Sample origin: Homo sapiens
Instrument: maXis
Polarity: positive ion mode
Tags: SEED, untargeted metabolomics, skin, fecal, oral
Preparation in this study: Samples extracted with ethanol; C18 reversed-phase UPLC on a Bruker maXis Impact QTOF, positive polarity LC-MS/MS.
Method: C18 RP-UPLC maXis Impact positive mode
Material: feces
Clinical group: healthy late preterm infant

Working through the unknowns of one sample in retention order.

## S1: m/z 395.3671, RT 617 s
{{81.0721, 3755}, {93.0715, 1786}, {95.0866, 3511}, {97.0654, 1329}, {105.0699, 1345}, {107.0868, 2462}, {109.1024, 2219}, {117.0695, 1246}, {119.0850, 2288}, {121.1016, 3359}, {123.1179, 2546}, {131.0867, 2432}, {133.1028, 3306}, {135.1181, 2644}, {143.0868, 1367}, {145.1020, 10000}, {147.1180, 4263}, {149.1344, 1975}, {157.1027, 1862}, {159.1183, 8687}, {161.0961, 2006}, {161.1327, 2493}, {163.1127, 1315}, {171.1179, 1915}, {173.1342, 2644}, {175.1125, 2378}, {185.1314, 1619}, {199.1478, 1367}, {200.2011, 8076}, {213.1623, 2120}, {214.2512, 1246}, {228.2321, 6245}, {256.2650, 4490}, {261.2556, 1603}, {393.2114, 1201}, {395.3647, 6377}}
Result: Small ions: 149.1344 C11H17+, 93.0715 C7H9+, 81.0721 C6H9+. Ranked ion formulas (unconfirmed): C24H47N2O2+ (100% of fragment height).

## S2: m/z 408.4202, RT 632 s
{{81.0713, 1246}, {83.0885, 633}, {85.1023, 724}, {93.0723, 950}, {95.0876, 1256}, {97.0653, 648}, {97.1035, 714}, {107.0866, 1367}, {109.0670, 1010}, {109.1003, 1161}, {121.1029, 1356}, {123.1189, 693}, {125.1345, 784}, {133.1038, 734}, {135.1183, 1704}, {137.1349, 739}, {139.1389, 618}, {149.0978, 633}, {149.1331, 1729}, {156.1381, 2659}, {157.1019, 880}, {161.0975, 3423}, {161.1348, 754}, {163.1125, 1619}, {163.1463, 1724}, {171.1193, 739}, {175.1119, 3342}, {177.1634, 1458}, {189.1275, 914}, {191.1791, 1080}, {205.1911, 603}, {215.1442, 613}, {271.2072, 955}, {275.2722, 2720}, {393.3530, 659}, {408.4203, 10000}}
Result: Best ion formula, uncertain: C27H54NO+. A better scan would help confirm this.

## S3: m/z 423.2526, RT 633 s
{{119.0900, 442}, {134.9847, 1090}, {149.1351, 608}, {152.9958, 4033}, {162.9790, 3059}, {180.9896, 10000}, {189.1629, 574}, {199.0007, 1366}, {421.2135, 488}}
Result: Tentatively dibutyl 2-dibutoxyphosphorylbutanedioate, CCCCOC(=O)CC(C(=O)OCCCC)P(=O)(OCCCC)OCCCC (C20H39O7P, [M+H]+). A better scan would help confirm this.
Candidates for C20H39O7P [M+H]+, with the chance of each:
dibutyl 2-dibutoxyphosphorylbutanedioate, CCCCOC(=O)CC(C(=O)OCCCC)P(=O)(OCCCC)OCCCC, p=0.56
something else, p=0.44

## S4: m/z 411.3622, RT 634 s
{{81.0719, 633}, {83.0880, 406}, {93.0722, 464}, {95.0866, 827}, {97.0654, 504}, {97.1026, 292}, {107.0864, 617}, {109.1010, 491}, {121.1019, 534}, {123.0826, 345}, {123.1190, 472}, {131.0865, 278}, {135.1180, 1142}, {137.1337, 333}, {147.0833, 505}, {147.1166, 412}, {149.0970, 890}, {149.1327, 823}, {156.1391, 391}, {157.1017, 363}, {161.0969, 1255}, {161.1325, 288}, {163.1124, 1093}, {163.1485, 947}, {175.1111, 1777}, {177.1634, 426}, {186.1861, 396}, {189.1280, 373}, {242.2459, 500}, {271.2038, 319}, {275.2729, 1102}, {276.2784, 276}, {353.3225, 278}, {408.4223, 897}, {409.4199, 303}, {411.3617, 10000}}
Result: Composition C29H47O+; not identified further. Likely class: Steroids and steroid derivatives.
Candidates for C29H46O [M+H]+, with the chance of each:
Stigmasta-4,6-dien-3-one, CCC(CCC(C)C1CCC2C3C=CC4=CC(=O)CCC4(C)C3CCC12C)C(C)C, p=0.36
Stigmasta-3,5-dien-7-one, CCC(CCC(C)C1CCC2C3C(=O)C=C4C=CCCC4(C)C3CCC12C)C(C)C, p=0.06
something else, p=0.58

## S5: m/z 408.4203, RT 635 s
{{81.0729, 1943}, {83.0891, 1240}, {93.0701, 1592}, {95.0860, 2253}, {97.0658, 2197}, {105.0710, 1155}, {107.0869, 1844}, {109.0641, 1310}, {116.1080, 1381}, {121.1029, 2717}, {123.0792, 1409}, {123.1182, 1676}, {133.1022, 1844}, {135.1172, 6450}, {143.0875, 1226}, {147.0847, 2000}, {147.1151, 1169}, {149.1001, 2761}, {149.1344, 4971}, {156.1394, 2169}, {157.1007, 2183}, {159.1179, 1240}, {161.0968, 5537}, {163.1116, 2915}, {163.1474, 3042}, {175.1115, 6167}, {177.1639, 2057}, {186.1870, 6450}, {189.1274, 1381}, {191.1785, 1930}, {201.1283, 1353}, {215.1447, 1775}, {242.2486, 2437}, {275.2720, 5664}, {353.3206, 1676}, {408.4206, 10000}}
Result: Best ion formula, uncertain: C27H54NO+. A better scan would help confirm this.

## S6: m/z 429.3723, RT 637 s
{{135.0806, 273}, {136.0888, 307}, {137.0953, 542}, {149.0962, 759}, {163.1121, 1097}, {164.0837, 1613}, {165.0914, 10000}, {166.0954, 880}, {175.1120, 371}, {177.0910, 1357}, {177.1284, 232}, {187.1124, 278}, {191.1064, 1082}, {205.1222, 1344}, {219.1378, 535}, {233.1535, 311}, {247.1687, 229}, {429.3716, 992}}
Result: Likely formula C29H48O2 ([M+H]+, ion C29H49O2+). Likely class: Prenol lipids.
Candidates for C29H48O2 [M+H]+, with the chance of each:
C=C(C)CCCC(C)CCCC(C)CCCC1(C)CCc2c(C)c(O)c(C)c(C)c2O1, p=0.30
C=C(C)C(CCC(C)CCCC(C)C)CCC1(C)CCc2c(C)c(O)c(C)c(C)c2O1, p=0.03
something else, p=0.67

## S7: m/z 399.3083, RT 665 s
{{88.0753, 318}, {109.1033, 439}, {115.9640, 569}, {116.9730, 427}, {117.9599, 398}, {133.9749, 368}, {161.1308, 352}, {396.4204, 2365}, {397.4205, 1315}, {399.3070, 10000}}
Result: Small ions: 109.1033 C8H13+, 88.0753 C4H10NO+.

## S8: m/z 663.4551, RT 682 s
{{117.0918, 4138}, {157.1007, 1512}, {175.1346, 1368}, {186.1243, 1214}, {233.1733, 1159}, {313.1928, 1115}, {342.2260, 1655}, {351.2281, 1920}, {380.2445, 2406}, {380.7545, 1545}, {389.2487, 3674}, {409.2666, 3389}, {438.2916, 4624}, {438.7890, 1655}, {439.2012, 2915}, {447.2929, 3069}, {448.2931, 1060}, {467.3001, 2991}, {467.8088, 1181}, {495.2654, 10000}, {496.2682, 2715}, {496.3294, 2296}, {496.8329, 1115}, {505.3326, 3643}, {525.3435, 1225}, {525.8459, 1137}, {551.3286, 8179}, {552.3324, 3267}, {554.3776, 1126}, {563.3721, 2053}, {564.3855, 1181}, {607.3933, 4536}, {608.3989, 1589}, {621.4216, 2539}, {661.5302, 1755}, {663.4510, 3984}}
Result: Mass differences fit C4H8 to 607.3933. Tentatively Tris(2,4-di-tert-butylphenyl)phosphate, CC(C)(C)c1ccc(OP(=O)(Oc2ccc(C(C)(C)C)cc2C(C)(C)C)Oc2ccc(C(C)(C)C)cc2C(C)(C)C)c(C(C)(C)C)c1 or a related isomer (C42H63O4P, [M+H]+).

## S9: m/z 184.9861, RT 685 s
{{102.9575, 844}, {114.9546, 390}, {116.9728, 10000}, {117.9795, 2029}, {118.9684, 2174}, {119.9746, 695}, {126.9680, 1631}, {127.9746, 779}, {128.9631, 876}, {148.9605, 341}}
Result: Reads as inorganic or metal-containing ion.

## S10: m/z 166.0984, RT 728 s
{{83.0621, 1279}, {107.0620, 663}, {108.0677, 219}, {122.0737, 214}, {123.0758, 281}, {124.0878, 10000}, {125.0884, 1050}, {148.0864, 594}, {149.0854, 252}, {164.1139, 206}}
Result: Mass differences fit C2H2O to 124.0878. Likely formula C8H11N3O ([M+H]+, ion C8H12N3O+).
Candidates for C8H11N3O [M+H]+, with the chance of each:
N-(2,5-dimethylpyrimidin-4-yl)acetamide, CC(=O)Nc1nc(C)ncc1C (in silico), p=0.09
CC(=O)Nc1cnc(C)nc1C (in silico), p=0.04
CC(=O)Nc1nc(C)cnc1C (in silico), p=0.04
something else, p=0.83

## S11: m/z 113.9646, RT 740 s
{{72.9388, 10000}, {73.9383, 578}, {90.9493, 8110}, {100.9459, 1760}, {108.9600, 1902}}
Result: Reads as inorganic or metal-containing ion.

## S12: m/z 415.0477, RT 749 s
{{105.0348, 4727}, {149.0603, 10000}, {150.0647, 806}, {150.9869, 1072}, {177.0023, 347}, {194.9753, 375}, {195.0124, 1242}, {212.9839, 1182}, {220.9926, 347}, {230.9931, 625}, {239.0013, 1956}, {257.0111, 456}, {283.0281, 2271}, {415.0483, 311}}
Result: Ranked ion formulas (unconfirmed): C18H16NaO8S+ (100% of fragment height).

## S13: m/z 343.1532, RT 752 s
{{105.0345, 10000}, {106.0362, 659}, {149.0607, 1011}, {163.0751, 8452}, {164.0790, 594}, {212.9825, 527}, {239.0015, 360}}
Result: Tentatively Di(propylene glycol) dibenzoate, CC(COCC(C)OC(=O)c1ccccc1)OC(=O)c1ccccc1 (C20H22O5, [M+H]+). Likely class: Benzene and substituted derivatives.
Candidates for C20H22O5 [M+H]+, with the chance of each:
Di(propylene glycol) dibenzoate, CC(COCC(C)OC(=O)c1ccccc1)OC(=O)c1ccccc1, p=0.60
2-(2-benzoyloxypropoxy)propyl benzoate, CC(COC(=O)c1ccccc1)OCC(C)OC(=O)c1ccccc1, p=0.11
3-(3-benzoyloxypropoxy)propyl benzoate, O=C(OCCCOCCCOC(=O)c1ccccc1)c1ccccc1, p=0.10
2-(1-benzoyloxypropan-2-yloxy)propyl benzoate, CC(COC(=O)c1ccccc1)OC(C)COC(=O)c1ccccc1, p=0.09
something else, p=0.10
